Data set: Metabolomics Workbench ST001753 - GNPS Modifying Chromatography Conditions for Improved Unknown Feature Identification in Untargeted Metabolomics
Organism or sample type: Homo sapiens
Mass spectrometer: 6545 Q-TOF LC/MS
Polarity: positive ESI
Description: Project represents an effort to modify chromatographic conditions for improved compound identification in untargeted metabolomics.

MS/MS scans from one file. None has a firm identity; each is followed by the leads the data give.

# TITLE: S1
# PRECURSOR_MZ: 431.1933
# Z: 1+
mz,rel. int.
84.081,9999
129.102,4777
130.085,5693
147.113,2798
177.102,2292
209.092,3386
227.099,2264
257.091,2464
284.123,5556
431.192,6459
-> Small ions: 147.113 C6H15N2O2+, 84.081 C5H10N+. Often a marker: 84.081 (lysine or pipecolate immonium); isomers are possible.

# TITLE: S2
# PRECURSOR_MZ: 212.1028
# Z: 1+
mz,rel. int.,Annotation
82.028,580,C4H4NO+
84.044,571,C4H6NO+
84.081,4389,C5H10N+
110.060,1752,C6H8NO+
121.076,619,C7H9N2+
125.070,726,C6H9N2O+
127.087,9999,C6H11N2O+
138.052,512,
167.080,835,C8H11N2O2+
184.108,668,C8H14N3O2+
-> Ion formula probably C9H14N3O3+.

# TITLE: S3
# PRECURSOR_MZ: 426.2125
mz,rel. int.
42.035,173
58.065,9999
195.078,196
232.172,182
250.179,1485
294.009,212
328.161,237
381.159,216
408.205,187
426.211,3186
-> Neutral losses: C6H8O6 to 250.179. Small ions: 58.065 C3H8N+.

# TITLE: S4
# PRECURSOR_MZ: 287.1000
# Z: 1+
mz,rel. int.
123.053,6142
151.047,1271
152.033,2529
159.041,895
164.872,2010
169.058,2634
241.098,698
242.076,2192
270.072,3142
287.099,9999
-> Neutral losses: NH3 to 270.072. Formula candidates: C8H20N2O7P+ (score 0.21, explains 44%). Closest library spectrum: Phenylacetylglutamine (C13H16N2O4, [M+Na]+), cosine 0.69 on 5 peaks; too weak to name it.

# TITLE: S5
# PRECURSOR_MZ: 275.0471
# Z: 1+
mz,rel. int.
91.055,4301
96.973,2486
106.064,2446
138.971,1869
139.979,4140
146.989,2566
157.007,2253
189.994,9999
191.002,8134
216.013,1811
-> Small ions: 106.064 C7H8N+, 91.055 C7H7+. Often a marker: 91.055 (benzyl or tropylium); isomers are possible.

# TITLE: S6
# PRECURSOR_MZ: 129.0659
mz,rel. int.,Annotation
52.948,950,
55.935,2189,
56.050,1798,C3H6N+
56.943,1153,
56.965,958,
71.953,438,
72.937,1186,
83.060,9999,C4H7N2+
84.045,694,C4H6NO+
96.960,382,
-> Tentatively 2-Amino-4-cyanobutanoic acid, N#CCCC(N)C(=O)O (C5H8N2O2, [M+H]+). Likely class: Carboxylic acids and derivatives.
Structure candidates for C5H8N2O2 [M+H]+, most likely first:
2-Amino-4-cyanobutanoic acid, N#CCCC(N)C(=O)O 0.60
something else 0.40

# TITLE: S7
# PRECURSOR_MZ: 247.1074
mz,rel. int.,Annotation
83.060,514,C4H7N2+
84.044,9999,C4H6NO+
85.029,630,C4H5O2+
86.032,413,
91.055,5786,C7H7+ benzyl/tropylium
101.072,879,
129.067,991,
130.050,1285,C5H8NO3+ (piece *C(CCC(N)=O)C(=O)O)
136.075,9364,C8H10NO+ (piece *NC(=O)Cc1ccccc1)
172.858,685,
-> [M+H-H2O]+ of C13H16N2O4, probably Phenylacetylglutamine, NC(=O)CCC(NC(=O)Cc1ccccc1)C(=O)O. Likely class: Carboxylic acids and derivatives.
Structure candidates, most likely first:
Phenylacetylglutamine, NC(=O)CCC(NC(=O)Cc1ccccc1)C(=O)O as [M+H-H2O]+ 0.88
Antineoplaston A10, O=C1CCC(NC(=O)Cc2ccccc2)C(=O)N1 as [M+H]+ 0.07
something else 0.05

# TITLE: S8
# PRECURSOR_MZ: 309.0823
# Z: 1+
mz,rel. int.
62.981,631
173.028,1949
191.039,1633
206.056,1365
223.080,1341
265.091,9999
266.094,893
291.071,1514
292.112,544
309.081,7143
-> Neutral losses: H2O to 291.071, CO2 to 265.091, C3H2O3 to 223.080.

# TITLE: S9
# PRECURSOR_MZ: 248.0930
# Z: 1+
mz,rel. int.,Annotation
41.039,459,C3H5+
56.050,988,C3H6N+
84.045,9999,C4H6NO+
91.054,4506,C7H7+
102.056,1780,C4H8NO2+
130.050,7797,C5H8NO3+
136.076,1048,C8H10NO+
137.079,564,
140.079,489,
199.056,400,
-> [M+H-H2O]+ of C13H15NO5; a weak lead is N-Phenylacetylglutamic acid, O=C(O)CCC(NC(=O)Cc1ccccc1)C(=O)O or something close to it. Likely class: Carboxylic acids and derivatives.
Structure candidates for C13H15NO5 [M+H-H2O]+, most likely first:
N-Phenylacetylglutamic acid, O=C(O)CCC(NC(=O)Cc1ccccc1)C(=O)O 0.43
something else 0.57

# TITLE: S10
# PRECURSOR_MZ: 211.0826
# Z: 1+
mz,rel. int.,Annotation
55.042,1902,
70.065,7489,C4H8N+
82.053,2998,
96.081,3593,C6H10N+
109.063,5180,C5H7N3+•
111.019,2578,C4H3N2O2+
137.058,2531,C6H7N3O+•
138.066,9999,C6H8N3O+
180.064,8007,C7H8N4O2+•
211.081,3010,C8H11N4O3+ precursor
-> Likely formula C8H10N4O3 ([M+H]+, ion C8H11N4O3+). The call may need more than this one scan.
Structure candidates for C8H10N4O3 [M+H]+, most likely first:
COn1c(=O)c2c(ncn2C)n(C)c1=O (in silico) 0.12
1-methoxy-3,8-dimethyl-7H-purine-2,6-dione, COn1c(=O)c2[nH]c(C)nc2n(C)c1=O 0.03
6-methoxy-1,4-dimethylpyrazolo[4,5-d]pyrimidine-5,7-dione, COn1c(=O)c2c(cnn2C)n(C)c1=O 0.03
something else 0.82

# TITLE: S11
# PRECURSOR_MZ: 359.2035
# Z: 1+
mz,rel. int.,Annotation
70.065,1931,C4H8N+
115.087,1088,C5H11N2O+
116.070,1348,C5H10NO2+
158.092,2387,C6H12N3O2+
175.118,6840,C6H15N4O2+
255.146,1191,
275.047,2219,
323.177,867,
329.190,1203,
359.204,9999,C14H27N6O5+ precursor
-> Ion formula probably C14H27N6O5+.
Structure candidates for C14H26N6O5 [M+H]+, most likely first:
Ser-Pro-Arg, NC(N)=NCCCC(NC(=O)C1CCCN1C(=O)C(N)CO)C(=O)O 0.22
Pro-Ser-Arg, NC(N)=NCCCC(NC(=O)C(CO)NC(=O)C1CCCN1)C(=O)O 0.11
something else 0.67

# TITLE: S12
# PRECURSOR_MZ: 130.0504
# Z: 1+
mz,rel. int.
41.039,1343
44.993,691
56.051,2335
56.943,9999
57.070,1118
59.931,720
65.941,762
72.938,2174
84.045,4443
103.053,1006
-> Ion formula probably C5H8NO3+. The call may need more than this one scan. Some main peaks are unassigned, so the spectrum may be mixed.

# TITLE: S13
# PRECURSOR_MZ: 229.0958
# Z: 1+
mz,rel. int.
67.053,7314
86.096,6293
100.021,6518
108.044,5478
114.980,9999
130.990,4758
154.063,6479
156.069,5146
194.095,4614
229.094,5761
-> Neutral losses: C2H5NO2 to 154.063. Small ions: 108.044 C6H6NO+, 86.096 C5H12N+. Often a marker: 86.096 (leucine or isoleucine immonium); isomers are possible.

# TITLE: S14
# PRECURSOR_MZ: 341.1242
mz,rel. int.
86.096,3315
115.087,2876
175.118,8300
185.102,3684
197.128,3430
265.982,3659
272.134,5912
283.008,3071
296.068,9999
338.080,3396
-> Small ions: 115.087 C5H11N2O+, 86.096 C5H12N+. Often a marker: 86.096 (leucine or isoleucine immonium); isomers are possible.

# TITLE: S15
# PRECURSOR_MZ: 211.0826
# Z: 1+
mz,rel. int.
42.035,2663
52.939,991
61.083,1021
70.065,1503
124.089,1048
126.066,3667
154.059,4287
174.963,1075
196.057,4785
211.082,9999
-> The ion is C8H11N4O3+.

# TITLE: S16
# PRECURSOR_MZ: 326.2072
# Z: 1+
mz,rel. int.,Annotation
70.066,9999,C4H8N+
84.043,324,
86.096,3061,C5H12N+
87.100,326,
98.060,466,C5H8NO+
116.071,1382,C5H10NO2+
139.098,329,
183.148,3623,C10H19N2O+
211.144,959,C11H19N2O2+
213.123,9140,C10H17N2O3+
-> [M+H]+ of C16H27N3O4; a weak lead is Ile-Pro-Pro, CCC(C)C(N)C(=O)N1CCCC1C(=O)N1CCCC1C(=O)O or something close to it. Likely class: Polypeptides.
Structure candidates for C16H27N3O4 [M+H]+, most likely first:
Ile-Pro-Pro, CCC(C)C(N)C(=O)N1CCCC1C(=O)N1CCCC1C(=O)O 0.56
Leu-Pro-Pro, CC(C)CC(N)C(=O)N1CCCC1C(=O)N1CCCC1C(=O)O 0.13
something else 0.31

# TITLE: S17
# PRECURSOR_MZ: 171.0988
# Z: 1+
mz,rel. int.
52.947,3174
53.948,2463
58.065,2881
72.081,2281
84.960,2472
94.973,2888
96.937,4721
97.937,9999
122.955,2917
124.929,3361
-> Not annotated.

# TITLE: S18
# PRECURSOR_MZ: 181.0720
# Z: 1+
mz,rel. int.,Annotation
42.034,6742,C2H4N+
72.081,2080,
95.068,2275,
110.071,3208,C5H8N3+
124.050,9999,C5H6N3O+
124.897,2313,
135.067,3657,C6H7N4+
138.064,2514,
163.061,4377,C7H7N4O+
181.072,9535,C7H9N4O2+ precursor
-> Likely formula C7H8N4O2 ([M+H]+, ion C7H9N4O2+). Likely class: Imidazopyrimidines.
Structure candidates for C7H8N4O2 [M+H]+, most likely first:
Theobromine, Cn1cnc2c1c(=O)[nH]c(=O)n2C 0.26
Paraxanthine, Cn1c(O)nc2ncn(C)c2c1=O 0.17
Theophylline, Cn1c(=O)c2[nH]cnc2n(C)c1=O 0.14
3,7-dimethyl-9H-purine-6,8-dione, Cn1cnc(=O)c2c1[nH]c(=O)n2C 0.06
something else 0.37

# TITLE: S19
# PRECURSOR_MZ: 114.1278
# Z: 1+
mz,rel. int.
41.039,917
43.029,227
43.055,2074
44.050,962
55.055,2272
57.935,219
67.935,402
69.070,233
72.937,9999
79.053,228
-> The ion is C7H16N+. Some main peaks are unassigned, so the spectrum may be mixed.

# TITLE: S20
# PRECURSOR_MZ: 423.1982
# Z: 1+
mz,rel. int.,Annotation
110.071,2199,C5H8N3+
136.086,778,C7H10N3+
166.060,1099,C7H8N3O2+
181.107,1546,
192.075,2619,C7H8N6O+•
209.103,9999,C9H13N4O2+
308.171,1307,C14H22N5O3+
352.161,1886,C15H22N5O5+
380.154,1035,C16H22N5O6+
423.196,2685,C18H27N6O6+ precursor
-> Ion formula probably C18H27N6O6+.

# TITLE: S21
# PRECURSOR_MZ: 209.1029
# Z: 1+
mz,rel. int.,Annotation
44.050,1059,C2H6N+
82.052,620,
95.061,1909,C5H7N2+
110.071,9999,C5H8N3+
136.087,2450,C7H10N3+
144.916,757,
164.081,713,C8H10N3O+
164.118,726,
181.106,652,
192.075,785,
-> Likely formula C9H12N4O2 ([M+H]+, ion C9H13N4O2+). Likely class: Carboxylic acids and derivatives.
Structure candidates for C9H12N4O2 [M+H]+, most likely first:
3-(1H-imidazol-5-ylmethyl)-6-methylpiperazine-2,5-dione, CC1NC(=O)C(Cc2cnc[nH]2)NC1=O (in silico) 0.15
CC1N=C(C(N)Cc2cnc[nH]2)OC1=O (in silico) 0.03
something else 0.82

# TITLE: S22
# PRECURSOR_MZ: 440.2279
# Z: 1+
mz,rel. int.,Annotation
58.065,9999,C3H8N+
107.049,306,
133.064,282,
145.064,253,
201.127,463,C14H17O+
246.184,553,C16H24NO+
264.191,350,
422.217,4077,C22H32NO7+
423.216,312,
440.227,4655,C22H34NO8+ precursor
-> [M+H]+ of C22H33NO8; a weak lead is CN(C)CC(c1ccc(OC2OC(C(=O)O)C(O)C(O)C2O)cc1)C1(O)CCCCC1 or something close to it. Likely class: Organooxygen compounds.
Structure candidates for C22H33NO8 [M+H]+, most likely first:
CN(C)CC(c1ccc(OC2OC(C(=O)O)C(O)C(O)C2O)cc1)C1(O)CCCCC1 0.68
something else 0.32

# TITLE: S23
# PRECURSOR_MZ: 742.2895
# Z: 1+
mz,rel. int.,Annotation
249.124,980,
382.156,1344,C12H24N5O9+
472.181,1142,
490.193,3203,C22H28N5O8+
508.200,2107,
601.219,1104,
619.235,933,
637.249,2636,
724.275,948,C30H42N7O14+
742.288,9999,C30H44N7O15+ precursor
-> Ion formula probably C30H44N7O15+.

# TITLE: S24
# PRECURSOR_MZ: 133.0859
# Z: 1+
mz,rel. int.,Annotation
44.992,657,
45.034,9999,C2H5O+
59.930,674,
68.939,1365,
71.930,2246,
72.937,615,
86.095,453,
88.931,579,
89.061,411,
91.903,342,
-> Likely formula C6H12O3 ([M+H]+, ion C6H13O3+).
Structure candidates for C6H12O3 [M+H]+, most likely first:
Paraldehyde, CC1OC(C)OC(C)O1 0.37
something else 0.63

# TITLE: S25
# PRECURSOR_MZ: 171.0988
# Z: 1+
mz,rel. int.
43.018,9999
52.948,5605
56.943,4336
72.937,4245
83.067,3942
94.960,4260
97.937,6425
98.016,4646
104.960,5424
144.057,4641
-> Unassigned.

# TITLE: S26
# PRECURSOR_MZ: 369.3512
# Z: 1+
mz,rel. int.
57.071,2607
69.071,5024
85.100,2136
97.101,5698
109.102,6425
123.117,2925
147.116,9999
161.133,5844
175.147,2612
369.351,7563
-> Small ions: 147.116 C11H15+, 123.117 C9H15+, 109.102 C8H13+, 97.101 C7H13+.

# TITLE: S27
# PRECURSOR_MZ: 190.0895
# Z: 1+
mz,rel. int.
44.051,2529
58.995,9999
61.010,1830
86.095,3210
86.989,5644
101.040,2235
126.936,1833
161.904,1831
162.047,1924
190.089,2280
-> The ion is C8H16NO2S+.

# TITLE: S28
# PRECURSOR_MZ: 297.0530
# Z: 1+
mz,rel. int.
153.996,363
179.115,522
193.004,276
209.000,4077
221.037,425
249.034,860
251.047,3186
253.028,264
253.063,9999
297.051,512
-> Neutral losses: CO2 to 253.063, CH2O2 to 251.047.

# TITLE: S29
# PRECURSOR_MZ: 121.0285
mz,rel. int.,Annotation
43.029,160,
52.019,515,
60.987,220,
65.039,9999,C5H5+
67.030,846,
79.942,182,
93.034,2401,C6H5O+
94.041,2917,
121.028,1167,C7H5O2+ precursor
-> Ion formula probably C7H5O2+. The call may need more than this one scan.
Structure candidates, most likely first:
Salicylic acid, O=C(O)c1ccccc1O as [M+H-H2O]+ 0.30
cyclopenta[b]furan-4-one, O=C1C=Cc2occc21 as [M+H]+ 0.07
8-oxabicyclo[3.2.1]octa-1(7),3,5-trien-2-one, O=c1ccc2ccc1o2 as [M+H]+ 0.05
O=C1C=Cc2cocc21 as [M+H]+ (in silico) 0.03
something else 0.55

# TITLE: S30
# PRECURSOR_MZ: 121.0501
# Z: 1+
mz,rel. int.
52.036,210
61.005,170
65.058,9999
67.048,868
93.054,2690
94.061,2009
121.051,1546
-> Neutral losses: CO to 93.054. Small ions: 93.054 C3H9O3+.
